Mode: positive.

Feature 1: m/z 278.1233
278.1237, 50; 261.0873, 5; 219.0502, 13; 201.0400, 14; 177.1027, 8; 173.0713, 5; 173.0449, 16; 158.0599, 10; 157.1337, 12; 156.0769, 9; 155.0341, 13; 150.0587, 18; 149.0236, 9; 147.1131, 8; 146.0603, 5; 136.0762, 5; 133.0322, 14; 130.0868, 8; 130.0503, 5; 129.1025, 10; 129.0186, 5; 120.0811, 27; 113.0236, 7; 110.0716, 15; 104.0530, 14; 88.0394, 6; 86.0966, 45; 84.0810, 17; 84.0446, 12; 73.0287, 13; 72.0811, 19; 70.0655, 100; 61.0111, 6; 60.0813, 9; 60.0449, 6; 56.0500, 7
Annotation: Ion formula probably C11H20NO7+. The call may need more than this one scan. tR 0.5 min.
Fragment ions: m/z 56.0500 C3H6N+; m/z 60.0449 C2H6NO+; m/z 60.0813 C3H10N+; m/z 70.0655 C4H8N+; m/z 72.0811 C4H10N+; m/z 73.0287 C3H5O2+; m/z 84.0446 C4H6NO+; m/z 84.0810 C5H10N+; m/z 86.0966 C5H12N+; m/z 88.0394 C3H6NO2+; m/z 113.0236 C5H5O3+; m/z 120.0811 C8H10N+; m/z 129.0186 C5H5O4+; m/z 130.0503 C5H8NO3+; m/z 130.0868 C6H12NO2+; m/z 136.0762 C8H10NO+; m/z 146.0603 C9H8NO+; m/z 149.0236 C8H5O3+; m/z 158.0599 C10H8NO+; m/z 173.0449 C7H9O5+; m/z 201.0400 C8H9O6+ (C3H11NO lost); m/z 219.0502 C8H11O7+ (C3H9N lost); m/z 278.1237 precursor
Possible structures for C11H20NO7 [M]+ (probability): 16% C[N+](C)(C)CCOC(=O)CC(O)(CC(=O)O)C(=O)O; 6% C[N+](C)(C)CCOC(=O)C(O)(CC(=O)O)CC(=O)O; 6% C[N+](C)(C)CCOC(=O)CC(C(=O)O)C(O)C(=O)O; 4% C[N+](C)(C)CCOC(=O)C(O)C(CC(=O)O)C(=O)O; 68% other

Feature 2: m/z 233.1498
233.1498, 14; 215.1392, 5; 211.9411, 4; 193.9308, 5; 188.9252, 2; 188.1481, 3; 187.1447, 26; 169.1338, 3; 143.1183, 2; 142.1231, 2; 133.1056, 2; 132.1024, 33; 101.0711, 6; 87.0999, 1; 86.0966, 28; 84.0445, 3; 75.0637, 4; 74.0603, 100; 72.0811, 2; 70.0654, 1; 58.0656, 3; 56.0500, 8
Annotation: Ion C10H21N2O4+, likely [M+H]+ of C10H20N2O4; structure open. tR 0.6 min.
Fragment ions: m/z 56.0500 C3H6N+; m/z 74.0603 C3H8NO+; m/z 86.0966 C5H12N+; m/z 101.0711 C4H9N2O+; m/z 132.1024 C6H14NO2+; m/z 187.1447 C9H19N2O2+ (CH2O2 lost); m/z 215.1392 C10H19N2O3+ (H2O lost); m/z 233.1498 precursor
Possible structures for C10H20N2O4 [M+H]+ (probability): 30% Threonylleucine, CC(C)CC(NC(=O)C(N)C(C)O)C(=O)O; 10% Thr-Ile, CCC(C)C(NC(=O)C(N)C(C)O)C(=O)O; 60% other

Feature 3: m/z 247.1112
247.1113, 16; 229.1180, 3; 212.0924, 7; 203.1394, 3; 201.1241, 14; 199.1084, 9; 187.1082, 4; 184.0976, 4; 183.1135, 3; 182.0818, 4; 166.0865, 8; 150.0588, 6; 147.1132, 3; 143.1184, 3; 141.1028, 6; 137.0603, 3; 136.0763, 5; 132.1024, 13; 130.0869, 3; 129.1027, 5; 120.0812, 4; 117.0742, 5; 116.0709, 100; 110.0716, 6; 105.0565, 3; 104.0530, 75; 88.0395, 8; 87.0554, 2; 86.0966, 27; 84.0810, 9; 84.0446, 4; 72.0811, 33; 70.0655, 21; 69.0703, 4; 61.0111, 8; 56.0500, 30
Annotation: Likely Methionylproline, CSCCC(N)C(=O)N1CCCC1C(=O)O or a close isomer (C10H18N2O3S, [M+H]+). tR 0.6 min.
Fragment ions: m/z 56.0500 C3H6N+; m/z 61.0111 C2H5S+; m/z 70.0655 C4H8N+; m/z 72.0811 C4H10N+; m/z 84.0810 C5H10N+; m/z 86.0966 C5H12N+; m/z 88.0395 C3H6NO2+; m/z 104.0530 C4H10NS+; m/z 116.0709 C5H10NO2+; m/z 129.1027 C6H13N2O+; m/z 132.1024 C6H14NO2+; m/z 136.0763 C8H10NO+; m/z 141.1028 C7H13N2O+; m/z 150.0588 C5H12NO2S+ (C5H7NO lost); m/z 166.0865 C9H12NO2+ (CH7NOS lost); m/z 199.1084 C9H15N2O3+ (CH4S lost); m/z 201.1241 C9H17N2O3+ (CH2S lost); m/z 247.1113 precursor
Possible structures for C10H18N2O3S [M+H]+ (probability): 70% Methionylproline, CSCCC(N)C(=O)N1CCCC1C(=O)O; 30% other

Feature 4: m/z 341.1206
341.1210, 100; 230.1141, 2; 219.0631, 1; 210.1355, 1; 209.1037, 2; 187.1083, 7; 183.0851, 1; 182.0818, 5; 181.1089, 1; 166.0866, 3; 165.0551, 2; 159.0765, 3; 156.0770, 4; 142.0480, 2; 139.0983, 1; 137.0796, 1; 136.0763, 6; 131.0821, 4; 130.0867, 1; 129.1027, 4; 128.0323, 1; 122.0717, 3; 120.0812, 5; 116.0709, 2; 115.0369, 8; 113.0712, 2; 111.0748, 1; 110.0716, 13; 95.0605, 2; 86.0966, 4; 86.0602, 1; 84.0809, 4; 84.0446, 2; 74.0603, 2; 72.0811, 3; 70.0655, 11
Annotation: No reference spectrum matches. Candidate ion formulas, none certain: C12H17N6O6+ (score 0.60, explains 100%). The first would be C12H16N6O6 as [M+H]+. Under C12H17N6O6+: peaks explained: 230.1141 C9H16N3O4+, 219.0631 C8H7N6O2+, 210.1355 C9H16N5O+, 209.1037 C9H13N4O2+, 187.1083 C8H15N2O3+, 182.0818 C9H12NO3+, 181.1089 C8H13N4O+, 166.0866 C9H12NO2+, 159.0765 C6H11N2O3+, 156.0770 C6H10N3O2+, 139.0983 C6H11N4+, 136.0763 C8H10NO+, 131.0821 C5H11N2O2+, 130.0867 C6H12NO2+, 129.1027 C6H13N2O+, 122.0717 C6H8N3+, 120.0812 C8H10N+, 116.0709 C5H10NO2+, 113.0712 C5H9N2O+, 110.0716 C5H8N3+, 95.0605 C5H7N2+, 86.0966 C5H12N+, 86.0602 C4H8NO+, 84.0809 C5H10N+, 84.0446 C4H6NO+, 74.0603 C3H8NO+, 72.0811 C4H10N+, 70.0655 C4H8N+. tR 0.6 min.

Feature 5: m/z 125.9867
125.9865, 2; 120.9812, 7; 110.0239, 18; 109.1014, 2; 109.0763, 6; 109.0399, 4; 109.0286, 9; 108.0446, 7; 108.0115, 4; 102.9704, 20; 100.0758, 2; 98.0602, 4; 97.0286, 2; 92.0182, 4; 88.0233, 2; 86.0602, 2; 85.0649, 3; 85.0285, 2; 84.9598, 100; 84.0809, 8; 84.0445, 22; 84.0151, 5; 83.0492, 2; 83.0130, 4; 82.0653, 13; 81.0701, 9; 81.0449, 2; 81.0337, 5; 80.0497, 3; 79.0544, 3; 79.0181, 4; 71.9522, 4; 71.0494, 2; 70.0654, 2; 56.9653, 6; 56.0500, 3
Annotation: Reads as calcium adduct ion (CaC3H4NO2+). tR 0.6 min.

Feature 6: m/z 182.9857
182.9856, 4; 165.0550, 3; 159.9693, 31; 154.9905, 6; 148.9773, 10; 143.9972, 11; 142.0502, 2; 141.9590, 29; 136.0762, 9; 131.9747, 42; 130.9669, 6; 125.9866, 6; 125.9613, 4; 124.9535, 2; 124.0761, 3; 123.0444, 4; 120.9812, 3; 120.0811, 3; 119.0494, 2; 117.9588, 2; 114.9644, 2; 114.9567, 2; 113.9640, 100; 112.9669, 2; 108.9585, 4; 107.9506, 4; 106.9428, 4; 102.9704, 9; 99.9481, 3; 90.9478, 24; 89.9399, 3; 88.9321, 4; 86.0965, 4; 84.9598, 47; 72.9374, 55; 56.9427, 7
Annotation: Reads as inorganic or metal-containing ion. tR 0.6 min.

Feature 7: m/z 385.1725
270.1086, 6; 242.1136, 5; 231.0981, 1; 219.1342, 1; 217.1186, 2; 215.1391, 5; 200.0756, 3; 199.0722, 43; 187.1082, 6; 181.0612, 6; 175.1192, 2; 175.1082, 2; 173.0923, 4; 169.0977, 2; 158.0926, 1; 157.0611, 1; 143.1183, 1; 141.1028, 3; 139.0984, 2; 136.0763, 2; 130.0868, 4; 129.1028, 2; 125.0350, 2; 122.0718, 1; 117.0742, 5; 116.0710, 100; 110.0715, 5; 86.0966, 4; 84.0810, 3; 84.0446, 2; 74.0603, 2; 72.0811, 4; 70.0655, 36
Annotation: Ion C16H25N4O7+, likely [M+H]+ of C16H24N4O7; structure open. tR 0.7 min.
Fragment ions: m/z 70.0655 C4H8N+; m/z 72.0811 C4H10N+; m/z 86.0966 C5H12N+; m/z 110.0715 C5H8N3+; m/z 116.0710 C5H10NO2+; m/z 173.0923 C7H13N2O3+; m/z 181.0612 C8H9N2O3+; m/z 187.1082 C8H15N2O3+; m/z 199.0722 C8H11N2O4+; m/z 215.1391 C10H19N2O3+; m/z 242.1136 C10H16N3O4+; m/z 270.1086 C11H16N3O5+

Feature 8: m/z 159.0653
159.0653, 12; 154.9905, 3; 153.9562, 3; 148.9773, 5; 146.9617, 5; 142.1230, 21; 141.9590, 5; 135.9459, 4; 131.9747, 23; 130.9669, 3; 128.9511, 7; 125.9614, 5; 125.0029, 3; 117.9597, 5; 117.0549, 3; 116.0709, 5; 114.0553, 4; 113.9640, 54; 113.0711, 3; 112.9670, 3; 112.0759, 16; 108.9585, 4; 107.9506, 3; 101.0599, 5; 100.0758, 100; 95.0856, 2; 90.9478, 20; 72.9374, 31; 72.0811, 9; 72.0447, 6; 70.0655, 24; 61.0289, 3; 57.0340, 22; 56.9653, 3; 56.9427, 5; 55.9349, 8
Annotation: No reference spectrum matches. No formula scored well. Low-mass fragments fit 101.0599 C5H9O2+, 57.0340 C3H5O+. tR 0.6 min.

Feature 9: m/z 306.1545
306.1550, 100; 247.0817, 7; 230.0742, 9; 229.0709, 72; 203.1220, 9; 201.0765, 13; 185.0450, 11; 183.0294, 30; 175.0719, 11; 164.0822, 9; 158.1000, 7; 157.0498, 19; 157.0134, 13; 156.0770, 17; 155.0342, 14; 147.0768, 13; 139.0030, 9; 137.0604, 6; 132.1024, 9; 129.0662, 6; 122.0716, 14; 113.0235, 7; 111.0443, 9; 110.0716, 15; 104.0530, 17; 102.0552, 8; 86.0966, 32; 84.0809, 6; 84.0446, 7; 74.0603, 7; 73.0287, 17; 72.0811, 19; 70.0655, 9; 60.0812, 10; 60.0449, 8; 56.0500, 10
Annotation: Ion formula probably C13H24NO7+. This scan alone may not settle the call. tR 0.7 min.
Fragment ions: m/z 56.0500 C3H6N+; m/z 60.0449 C2H6NO+; m/z 60.0812 C3H10N+; m/z 70.0655 C4H8N+; m/z 72.0811 C4H10N+; m/z 73.0287 C3H5O2+; m/z 74.0603 C3H8NO+; m/z 84.0446 C4H6NO+; m/z 84.0809 C5H10N+; m/z 86.0966 C5H12N+; m/z 102.0552 C4H8NO2+; m/z 111.0443 C6H7O2+; m/z 113.0235 C5H5O3+; m/z 132.1024 C6H14NO2+; m/z 137.0604 C8H9O2+; m/z 155.0342 C7H7O4+; m/z 157.0134 C6H5O5+; m/z 157.0498 C7H9O4+; m/z 201.0765 C9H13O5+; m/z 229.0709 C10H13O6+ (C3H11NO lost); m/z 247.0817 C10H15O7+ (C3H9N lost); m/z 306.1550 precursor

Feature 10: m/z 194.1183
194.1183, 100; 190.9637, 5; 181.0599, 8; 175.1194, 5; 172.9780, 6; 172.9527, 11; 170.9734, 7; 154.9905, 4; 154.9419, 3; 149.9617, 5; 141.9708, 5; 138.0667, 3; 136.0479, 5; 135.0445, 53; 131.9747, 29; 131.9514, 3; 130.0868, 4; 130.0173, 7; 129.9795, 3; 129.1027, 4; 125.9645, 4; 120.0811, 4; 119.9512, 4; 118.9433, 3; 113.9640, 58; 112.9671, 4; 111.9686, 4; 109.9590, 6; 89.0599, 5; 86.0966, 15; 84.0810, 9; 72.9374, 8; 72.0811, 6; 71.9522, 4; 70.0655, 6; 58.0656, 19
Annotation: Ion C11H16NO2+, likely [M+H]+ of C11H15NO2; structure open. tR 0.5 min.

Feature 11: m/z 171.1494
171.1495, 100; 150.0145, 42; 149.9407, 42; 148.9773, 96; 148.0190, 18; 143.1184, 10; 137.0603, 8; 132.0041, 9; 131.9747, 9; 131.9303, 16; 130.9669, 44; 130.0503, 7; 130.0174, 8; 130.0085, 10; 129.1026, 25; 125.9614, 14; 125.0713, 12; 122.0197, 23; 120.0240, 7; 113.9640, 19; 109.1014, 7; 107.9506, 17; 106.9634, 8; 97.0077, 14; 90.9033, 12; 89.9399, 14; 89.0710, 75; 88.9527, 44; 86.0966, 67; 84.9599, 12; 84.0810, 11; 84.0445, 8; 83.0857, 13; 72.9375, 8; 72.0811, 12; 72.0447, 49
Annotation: Ion formula C9H19N2O+; adduct and structure open. Some main peaks are unassigned, so the spectrum may be mixed. tR 0.7 min.

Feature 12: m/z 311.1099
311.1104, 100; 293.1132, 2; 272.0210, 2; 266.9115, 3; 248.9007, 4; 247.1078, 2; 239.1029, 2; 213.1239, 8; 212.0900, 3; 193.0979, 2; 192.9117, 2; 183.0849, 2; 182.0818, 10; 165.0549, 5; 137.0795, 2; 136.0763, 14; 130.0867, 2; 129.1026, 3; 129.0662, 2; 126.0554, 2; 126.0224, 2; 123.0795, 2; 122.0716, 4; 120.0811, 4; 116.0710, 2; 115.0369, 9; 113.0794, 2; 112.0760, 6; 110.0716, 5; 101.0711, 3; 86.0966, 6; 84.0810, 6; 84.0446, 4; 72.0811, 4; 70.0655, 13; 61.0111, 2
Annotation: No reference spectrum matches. Candidate ion formulas, none certain: C11H15N6O5+ (score 0.38, explains 86%). Low-mass fragments fit 129.1026 C6H13N2O+, 129.0662 C5H9N2O2+, 122.0716 C6H8N3+, 120.0811 C8H10N+, 116.0710 C5H10NO2+, 112.0760 C6H10NO+, 110.0716 C5H8N3+, 101.0711 C4H9N2O+, 86.0966 C5H12N+, 84.0810 C5H10N+, 84.0446 C4H6NO+, 72.0811 C4H10N+, 70.0655 C4H8N+. Possible markers: 120.0811 (phenylalanine immonium), 110.0716 (histidine immonium), 86.0966 (leucine or isoleucine immonium). tR 0.5 min.

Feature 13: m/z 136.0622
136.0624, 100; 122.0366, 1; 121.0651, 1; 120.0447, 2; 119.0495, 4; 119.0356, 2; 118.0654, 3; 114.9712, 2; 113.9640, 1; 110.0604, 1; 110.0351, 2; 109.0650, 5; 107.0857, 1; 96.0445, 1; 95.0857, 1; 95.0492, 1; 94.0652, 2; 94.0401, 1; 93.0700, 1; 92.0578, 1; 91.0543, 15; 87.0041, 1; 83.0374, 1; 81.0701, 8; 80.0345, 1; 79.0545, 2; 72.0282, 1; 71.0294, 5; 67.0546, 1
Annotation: Ion formula probably C5H6N5+. tR 0.6 min.

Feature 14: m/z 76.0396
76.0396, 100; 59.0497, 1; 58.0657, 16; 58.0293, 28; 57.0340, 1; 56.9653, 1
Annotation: Likely Glycine, NCC(=O)O (C2H5NO2, [M+H]+). tR 0.5 min.
Fragment ions: m/z 58.0293 C2H4NO+ (H2O lost); m/z 76.0396 precursor
Possible structures for C2H5NO2 [M+H]+ (probability): 76% Glycine, NCC(=O)O; 3% 2-hydroxyacetamide, NC(=O)CO; 21% other

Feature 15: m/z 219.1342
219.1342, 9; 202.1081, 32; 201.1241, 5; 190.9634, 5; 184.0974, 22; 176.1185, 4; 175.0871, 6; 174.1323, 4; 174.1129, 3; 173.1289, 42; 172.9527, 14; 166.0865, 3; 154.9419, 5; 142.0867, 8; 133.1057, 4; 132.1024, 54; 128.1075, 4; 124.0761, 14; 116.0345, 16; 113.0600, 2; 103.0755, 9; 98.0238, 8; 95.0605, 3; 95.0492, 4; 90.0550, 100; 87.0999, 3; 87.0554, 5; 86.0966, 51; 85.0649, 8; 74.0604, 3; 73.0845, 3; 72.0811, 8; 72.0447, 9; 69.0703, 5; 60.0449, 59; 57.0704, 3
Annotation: [M+H]+ of C9H18N2O4; a weak lead is Serylleucine, CC(C)CC(NC(=O)C(N)CO)C(=O)O or something close to it. tR 0.6 min.
Fragment ions: m/z 60.0449 C2H6NO+; m/z 69.0703 C5H9+; m/z 72.0447 C3H6NO+; m/z 72.0811 C4H10N+; m/z 85.0649 C5H9O+; m/z 86.0966 C5H12N+; m/z 87.0554 C3H7N2O+; m/z 90.0550 C3H8NO2+; m/z 98.0238 C4H4NO2+; m/z 103.0755 C5H11O2+; m/z 116.0345 C4H6NO3+; m/z 124.0761 C7H10NO+ (C2H9NO3 lost); m/z 128.1075 C7H14NO+ (C2H5NO3 lost); m/z 132.1024 C6H14NO2+ (C3H5NO2 lost); m/z 142.0867 C7H12NO2+ (C2H7NO2 lost); m/z 173.1289 C8H17N2O2+ (CH2O2 lost); m/z 184.0974 C9H14NO3+ (H2O + NH3 lost); m/z 201.1241 C9H17N2O3+ (H2O lost); m/z 202.1081 C9H16NO4+ (NH3 lost); m/z 219.1342 precursor
Possible structures for C9H18N2O4 [M+H]+ (probability): 20% Serylleucine, CC(C)CC(NC(=O)C(N)CO)C(=O)O; 19% Ser-Ile, CCC(C)C(NC(=O)C(N)CO)C(=O)O; 61% other

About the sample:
Organism: Mus musculus
MS platform: Q Exactive
Study design: Fecal samples from additional Ldlr-/- mice were collected over time to study how diet and intermittent hypoxia and hypercapnia affect the gut metabolome, especially microbial conjugated bile acids. The design is longitudinal with repeated fecal sampling per mouse.
This injection: material: feces
Dataset: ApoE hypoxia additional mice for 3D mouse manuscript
